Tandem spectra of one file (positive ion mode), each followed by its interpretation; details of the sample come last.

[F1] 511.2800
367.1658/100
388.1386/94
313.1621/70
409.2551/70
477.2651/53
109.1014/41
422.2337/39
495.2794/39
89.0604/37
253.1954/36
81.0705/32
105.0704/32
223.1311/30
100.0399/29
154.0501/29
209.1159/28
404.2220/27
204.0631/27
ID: Tentative composition C29H39N2O6+. Observed at 11.6 min.
Fragment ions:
  m/z 422.2337 C26H32NO4+ loss of C3H7NO2
  m/z 404.2220 C26H30NO3+
  m/z 367.1658 C21H23N2O4+
  m/z 253.1954 C19H25+
  m/z 154.0501 C7H8NO3+
  m/z 109.1014 C8H13+
  m/z 105.0704 C8H9+
  m/z 100.0399 C4H6NO2+
  m/z 81.0705 C6H9+

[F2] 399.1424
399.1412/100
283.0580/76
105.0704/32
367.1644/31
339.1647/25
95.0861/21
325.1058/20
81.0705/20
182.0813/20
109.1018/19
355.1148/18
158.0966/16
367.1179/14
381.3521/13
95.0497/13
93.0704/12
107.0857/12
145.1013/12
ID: Neutral losses: CH4O to 367.1179. Fragments with one fitting formula: 158.0966 C11H12N+, 145.1013 C11H13+, 109.1018 C8H13+, 107.0857 C8H11+, 105.0704 C8H9+, 95.0861 C7H11+, 95.0497 C6H7O+, 93.0704 C7H9+. Observed at 11.3 min.

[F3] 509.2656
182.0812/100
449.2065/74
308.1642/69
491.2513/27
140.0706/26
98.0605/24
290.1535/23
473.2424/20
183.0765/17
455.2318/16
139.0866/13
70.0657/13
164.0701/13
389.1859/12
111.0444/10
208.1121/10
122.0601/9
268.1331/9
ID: Ion C29H37N2O6+, likely [M+H]+ of C29H36N2O6; structure open. A better scan would help confirm this. Observed at 10.9 min.
Fragment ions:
  m/z 455.2318 C26H33NO6+•
  m/z 449.2065 C26H29N2O5+ loss of C3H8O
  m/z 389.1859 C24H25N2O3+
  m/z 308.1642 C20H22NO2+
  m/z 290.1535 C20H20NO+
  m/z 268.1331 C17H18NO2+
  m/z 208.1121 C15H14N+
  m/z 183.0765 C8H11N2O3+
  m/z 182.0812 C9H12NO3+
  m/z 164.0701 C9H10NO2+
  m/z 140.0706 C7H10NO2+
  m/z 139.0866 C7H11N2O+
  m/z 122.0601 C7H8NO+
  m/z 111.0444 C6H7O2+
  m/z 98.0605 C5H8NO+
  m/z 70.0657 C4H8N+

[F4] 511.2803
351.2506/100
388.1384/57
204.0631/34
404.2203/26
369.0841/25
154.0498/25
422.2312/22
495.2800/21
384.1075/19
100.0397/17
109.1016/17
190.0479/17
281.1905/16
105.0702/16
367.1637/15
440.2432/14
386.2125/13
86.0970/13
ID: Composition C29H39N2O6+; not identified further. A better scan would help confirm this. Observed at 11.0 min.

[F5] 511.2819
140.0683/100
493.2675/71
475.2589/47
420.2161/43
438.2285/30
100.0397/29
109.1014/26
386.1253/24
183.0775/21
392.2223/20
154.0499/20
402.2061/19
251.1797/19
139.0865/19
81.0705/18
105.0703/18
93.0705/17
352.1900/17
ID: Tentative composition C29H39N2O6+. A better scan would help confirm this. Observed at 11.5 min.
Fragment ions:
  m/z 475.2589 C29H35N2O4+ loss of 2 H2O
  m/z 438.2285 C26H32NO5+ loss of C3H7NO
  m/z 402.2061 C26H28NO3+
  m/z 392.2223 C25H30NO3+
  m/z 251.1797 C19H23+
  m/z 183.0775 C8H11N2O3+
  m/z 154.0499 C7H8NO3+
  m/z 139.0865 C7H11N2O+
  m/z 109.1014 C8H13+
  m/z 105.0703 C8H9+
  m/z 100.0397 C4H6NO2+
  m/z 93.0705 C7H9+
  m/z 81.0705 C6H9+

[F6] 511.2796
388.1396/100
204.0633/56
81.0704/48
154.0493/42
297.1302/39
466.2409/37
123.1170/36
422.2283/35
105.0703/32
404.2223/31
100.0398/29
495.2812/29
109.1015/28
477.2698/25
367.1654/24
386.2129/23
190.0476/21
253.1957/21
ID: Ion C29H39N2O6+, likely [M+H]+ of C29H38N2O6; structure open. A better scan would help confirm this. Observed at 11.4 min.
Fragment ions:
  m/z 404.2223 C26H30NO3+
  m/z 386.2129 C26H28NO2+
  m/z 367.1654 C21H23N2O4+
  m/z 253.1957 C19H25+
  m/z 154.0493 C7H8NO3+
  m/z 123.1170 C9H15+
  m/z 109.1015 C8H13+
  m/z 105.0703 C8H9+
  m/z 100.0398 C4H6NO2+
  m/z 81.0704 C6H9+

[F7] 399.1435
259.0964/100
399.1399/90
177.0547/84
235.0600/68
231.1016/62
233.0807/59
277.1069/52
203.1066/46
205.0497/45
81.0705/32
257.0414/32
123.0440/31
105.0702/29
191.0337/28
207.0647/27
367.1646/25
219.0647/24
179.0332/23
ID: Fragments with one fitting formula: 123.0440 C7H7O2+, 105.0702 C8H9+, 81.0705 C6H9+. Observed at 11.4 min.

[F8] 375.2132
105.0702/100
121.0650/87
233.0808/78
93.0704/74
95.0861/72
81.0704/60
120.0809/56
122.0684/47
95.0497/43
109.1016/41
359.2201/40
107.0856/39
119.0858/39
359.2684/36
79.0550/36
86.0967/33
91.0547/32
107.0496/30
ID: Fragments with one fitting formula: 121.0650 C8H9O+, 120.0809 C8H10N+, 119.0858 C9H11+, 109.1016 C8H13+, 107.0856 C8H11+, 107.0496 C7H7O+, 105.0702 C8H9+, 95.0861 C7H11+, 95.0497 C6H7O+, 93.0704 C7H9+, 91.0547 C7H7+, 86.0967 C5H12N+, 81.0704 C6H9+. Possible markers: 120.0809 (phenylalanine immonium), 91.0547 (benzyl or tropylium), 86.0967 (leucine or isoleucine immonium). Observed at 11.2 min.

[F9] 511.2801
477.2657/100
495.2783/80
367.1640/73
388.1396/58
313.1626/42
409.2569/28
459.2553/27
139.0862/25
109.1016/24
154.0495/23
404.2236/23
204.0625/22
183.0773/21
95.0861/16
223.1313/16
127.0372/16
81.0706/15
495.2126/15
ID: Tentative composition C29H39N2O6+. Observed at 11.7 min.

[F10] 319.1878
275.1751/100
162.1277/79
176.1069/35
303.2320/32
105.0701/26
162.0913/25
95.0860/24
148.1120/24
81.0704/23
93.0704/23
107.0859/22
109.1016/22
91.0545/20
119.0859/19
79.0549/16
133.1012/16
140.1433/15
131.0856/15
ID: Fragments with one fitting formula: 162.1277 C11H16N+, 148.1120 C10H14N+, 140.1433 C9H18N+, 133.1012 C10H13+, 119.0859 C9H11+, 109.1016 C8H13+, 107.0859 C8H11+, 105.0701 C8H9+, 95.0860 C7H11+, 93.0704 C7H9+, 91.0545 C7H7+, 81.0704 C6H9+. Possible markers: 91.0545 (benzyl or tropylium). Observed at 11.4 min.

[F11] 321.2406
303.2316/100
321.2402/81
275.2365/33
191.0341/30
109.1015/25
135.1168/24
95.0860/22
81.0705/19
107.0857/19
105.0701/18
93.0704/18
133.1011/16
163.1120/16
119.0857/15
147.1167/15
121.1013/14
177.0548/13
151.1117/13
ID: Neutral losses: H2O to 303.2316, CH2O2 to 275.2365. Fragments with one fitting formula: 151.1117 C10H15O+, 147.1167 C11H15+, 135.1168 C10H15+, 133.1011 C10H13+, 121.1013 C9H13+, 119.0857 C9H11+, 109.1015 C8H13+, 107.0857 C8H11+, 105.0701 C8H9+, 95.0860 C7H11+, 93.0704 C7H9+. Observed at 11.1 min.

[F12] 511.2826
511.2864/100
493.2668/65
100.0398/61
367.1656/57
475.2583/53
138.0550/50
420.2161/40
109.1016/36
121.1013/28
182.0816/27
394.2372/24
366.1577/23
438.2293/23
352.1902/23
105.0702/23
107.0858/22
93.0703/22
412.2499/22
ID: Fragments with one fitting formula: 138.0550 C7H8NO2+, 121.1013 C9H13+, 109.1016 C8H13+, 107.0858 C8H11+, 105.0702 C8H9+, 100.0398 C4H6NO2+, 93.0703 C7H9+. Observed at 11.1 min.

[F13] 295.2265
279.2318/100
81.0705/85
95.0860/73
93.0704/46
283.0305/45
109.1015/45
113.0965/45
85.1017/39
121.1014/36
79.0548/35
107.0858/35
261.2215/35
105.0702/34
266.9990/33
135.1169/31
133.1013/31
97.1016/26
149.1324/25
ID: Composition C18H31O3+; not identified further. Observed at 11.5 min.
Fragment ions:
  m/z 149.1324 C11H17+
  m/z 135.1169 C10H15+
  m/z 133.1013 C10H13+
  m/z 121.1014 C9H13+
  m/z 113.0965 C7H13O+
  m/z 109.1015 C8H13+
  m/z 107.0858 C8H11+
  m/z 105.0702 C8H9+
  m/z 97.1016 C7H13+
  m/z 95.0860 C7H11+
  m/z 93.0704 C7H9+
  m/z 85.1017 C6H13+
  m/z 81.0705 C6H9+
  m/z 79.0548 C6H7+

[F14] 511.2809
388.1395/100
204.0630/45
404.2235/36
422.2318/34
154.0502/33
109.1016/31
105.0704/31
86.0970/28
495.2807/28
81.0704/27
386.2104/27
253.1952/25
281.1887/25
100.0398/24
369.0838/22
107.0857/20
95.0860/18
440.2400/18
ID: Ion C29H39N2O6+, likely [M+H]+ of C29H38N2O6; structure open. A better scan would help confirm this. Observed at 11.1 min.
Fragment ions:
  m/z 422.2318 C26H32NO4+ loss of C3H7NO2
  m/z 404.2235 C26H30NO3+
  m/z 386.2104 C23H30O5+•
  m/z 253.1952 C19H25+
  m/z 154.0502 C7H8NO3+
  m/z 109.1016 C8H13+
  m/z 107.0857 C8H11+
  m/z 105.0704 C8H9+
  m/z 100.0398 C4H6NO2+
  m/z 95.0860 C7H11+
  m/z 86.0970 C5H12N+
  m/z 81.0704 C6H9+

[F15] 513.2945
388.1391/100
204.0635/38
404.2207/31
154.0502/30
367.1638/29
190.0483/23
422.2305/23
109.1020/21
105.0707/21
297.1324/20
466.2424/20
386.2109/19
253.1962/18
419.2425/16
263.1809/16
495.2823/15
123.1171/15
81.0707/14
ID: Fragments with one fitting formula: 154.0502 C7H8NO3+, 123.1171 C9H15+. Observed at 11.3 min.

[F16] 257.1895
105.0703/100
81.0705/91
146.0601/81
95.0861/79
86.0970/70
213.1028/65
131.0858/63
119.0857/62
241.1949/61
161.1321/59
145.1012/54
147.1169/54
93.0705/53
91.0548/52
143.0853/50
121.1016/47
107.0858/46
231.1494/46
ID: Fragments with one fitting formula: 147.1169 C11H15+, 145.1012 C11H13+, 143.0853 C11H11+, 131.0858 C10H11+, 121.1016 C9H13+, 119.0857 C9H11+, 107.0858 C8H11+, 105.0703 C8H9+, 95.0861 C7H11+, 93.0705 C7H9+, 91.0548 C7H7+, 81.0705 C6H9+. Possible markers: 91.0548 (benzyl or tropylium). Observed at 11.3 min.

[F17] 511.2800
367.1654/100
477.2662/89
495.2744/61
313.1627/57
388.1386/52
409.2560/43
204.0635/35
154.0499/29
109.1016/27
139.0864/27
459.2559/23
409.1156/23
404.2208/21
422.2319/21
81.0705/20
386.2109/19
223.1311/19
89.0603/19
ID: Tentative composition C29H39N2O6+. Observed at 11.6 min.
Fragment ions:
  m/z 422.2319 C26H32NO4+ loss of C3H7NO2
  m/z 404.2208 C23H32O6+•
  m/z 386.2109 C26H28NO2+
  m/z 367.1654 C21H23N2O4+
  m/z 154.0499 C7H8NO3+
  m/z 139.0864 C7H11N2O+
  m/z 109.1016 C8H13+
  m/z 81.0705 C6H9+

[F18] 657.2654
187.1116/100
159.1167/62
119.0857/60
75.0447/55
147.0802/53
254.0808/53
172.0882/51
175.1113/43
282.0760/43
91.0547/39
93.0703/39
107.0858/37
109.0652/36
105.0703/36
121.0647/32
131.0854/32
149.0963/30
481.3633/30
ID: Fragments with one fitting formula: 159.1167 C12H15+, 149.0963 C10H13O+, 147.0802 C10H11O+, 131.0854 C10H11+, 121.0647 C8H9O+, 119.0857 C9H11+, 109.0652 C7H9O+, 107.0858 C8H11+, 105.0703 C8H9+, 93.0703 C7H9+, 91.0547 C7H7+. Possible markers: 91.0547 (benzyl or tropylium). Ranked ion formulas (unconfirmed): C33H41N2O12+ (85% of fragment height). Observed at 11.0 min.

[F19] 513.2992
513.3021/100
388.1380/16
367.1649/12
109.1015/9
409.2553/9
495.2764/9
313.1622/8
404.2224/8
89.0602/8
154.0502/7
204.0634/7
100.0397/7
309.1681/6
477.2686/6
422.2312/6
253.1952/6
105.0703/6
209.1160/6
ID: Fragments with one fitting formula: 154.0502 C7H8NO3+, 109.1015 C8H13+, 105.0703 C8H9+, 100.0397 C4H6NO2+, 89.0602 C4H9O2+. Possible markers: 89.0602 (polyethylene glycol unit). Observed at 11.6 min.

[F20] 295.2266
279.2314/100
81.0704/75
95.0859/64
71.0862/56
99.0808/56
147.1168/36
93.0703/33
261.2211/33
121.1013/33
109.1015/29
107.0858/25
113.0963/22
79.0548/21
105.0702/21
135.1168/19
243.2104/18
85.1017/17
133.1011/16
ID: Composition C18H31O3+; not identified further. Observed at 11.4 min.
Fragment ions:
  m/z 147.1168 C11H15+
  m/z 135.1168 C10H15+
  m/z 133.1011 C10H13+
  m/z 121.1013 C9H13+
  m/z 113.0963 C7H13O+
  m/z 109.1015 C8H13+
  m/z 107.0858 C8H11+
  m/z 105.0702 C8H9+
  m/z 99.0808 C6H11O+
  m/z 95.0859 C7H11+
  m/z 93.0703 C7H9+
  m/z 85.1017 C6H13+
  m/z 81.0704 C6H9+
  m/z 79.0548 C6H7+
  m/z 71.0862 C5H11+

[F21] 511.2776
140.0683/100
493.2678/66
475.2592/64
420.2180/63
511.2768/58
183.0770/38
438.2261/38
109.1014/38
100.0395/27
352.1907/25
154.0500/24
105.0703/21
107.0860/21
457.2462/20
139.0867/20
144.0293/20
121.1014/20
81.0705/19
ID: Ion C24H39N4O8+, likely [M+H]+ of C24H38N4O8; structure open. A better scan would help confirm this. Observed at 11.5 min.
Fragment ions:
  m/z 511.2768 C24H39N4O8+ precursor
  m/z 493.2678 C24H37N4O7+ loss of H2O
  m/z 457.2462 C24H33N4O5+ loss of 3 H2O
  m/z 352.1907 C22H26NO3+
  m/z 183.0770 C8H11N2O3+
  m/z 154.0500 C7H8NO3+
  m/z 144.0293 C5H6NO4+
  m/z 139.0867 C7H11N2O+
  m/z 121.1014 C9H13+
  m/z 109.1014 C8H13+
  m/z 107.0860 C8H11+
  m/z 105.0703 C8H9+
  m/z 100.0395 C4H6NO2+
  m/z 81.0705 C6H9+

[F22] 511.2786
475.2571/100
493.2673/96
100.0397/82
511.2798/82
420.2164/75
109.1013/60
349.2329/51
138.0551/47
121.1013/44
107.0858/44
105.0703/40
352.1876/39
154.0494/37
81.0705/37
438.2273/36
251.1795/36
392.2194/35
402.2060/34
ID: Ion C29H39N2O6+, likely [M+H]+ of C29H38N2O6; structure open. Observed at 11.2 min.
Fragment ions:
  m/z 511.2798 C29H39N2O6+ precursor
  m/z 438.2273 C26H32NO5+ loss of C3H7NO
  m/z 420.2164 C26H30NO4+ loss of C3H9NO2
  m/z 402.2060 C26H28NO3+
  m/z 392.2194 C22H32O6+•
  m/z 352.1876 C19H28O6+•
  m/z 251.1795 C19H23+
  m/z 154.0494 C7H8NO3+
  m/z 138.0551 C7H8NO2+
  m/z 121.1013 C9H13+
  m/z 109.1013 C8H13+
  m/z 107.0858 C8H11+
  m/z 105.0703 C8H9+
  m/z 100.0397 C4H6NO2+
  m/z 81.0705 C6H9+

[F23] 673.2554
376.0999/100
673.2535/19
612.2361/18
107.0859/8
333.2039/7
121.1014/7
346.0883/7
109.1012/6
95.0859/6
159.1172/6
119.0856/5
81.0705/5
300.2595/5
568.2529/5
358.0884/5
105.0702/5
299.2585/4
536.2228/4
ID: Fragments with one fitting formula: 159.1172 C12H15+, 121.1014 C9H13+, 119.0856 C9H11+, 109.1012 C8H13+, 107.0859 C8H11+, 95.0859 C7H11+, 81.0705 C6H9+. Observed at 11.6 min.

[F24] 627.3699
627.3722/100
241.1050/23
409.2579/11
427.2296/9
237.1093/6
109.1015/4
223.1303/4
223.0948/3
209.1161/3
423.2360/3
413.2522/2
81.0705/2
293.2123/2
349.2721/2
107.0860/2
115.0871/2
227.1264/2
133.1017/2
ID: Fragments with one fitting formula: 133.1017 C10H13+, 115.0871 C5H11N2O+, 109.1015 C8H13+, 107.0860 C8H11+, 81.0705 C6H9+. Observed at 11.4 min.

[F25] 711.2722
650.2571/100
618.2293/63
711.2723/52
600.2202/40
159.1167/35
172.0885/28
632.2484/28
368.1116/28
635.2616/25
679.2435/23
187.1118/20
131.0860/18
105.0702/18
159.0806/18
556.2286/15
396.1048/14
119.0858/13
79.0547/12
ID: Fragments with one fitting formula: 159.1167 C12H15+, 131.0860 C10H11+, 119.0858 C9H11+, 105.0702 C8H9+, 79.0547 C6H7+. Observed at 11.3 min.

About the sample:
Instrument: Q Exactive
Study design: Streptomyces species, including clavulanic acid producers, were grown on solid media and extracted with methanol (M) or PBS. Extracts were compared by untargeted LC-MS/MS to link metabolites to biosynthetic gene clusters. Runs include overexpression and knockout strains versus wild type, several media, environmental samples, media controls and blanks.
Run details: extract: methanol; run type: medium control; medium: YMS
Study: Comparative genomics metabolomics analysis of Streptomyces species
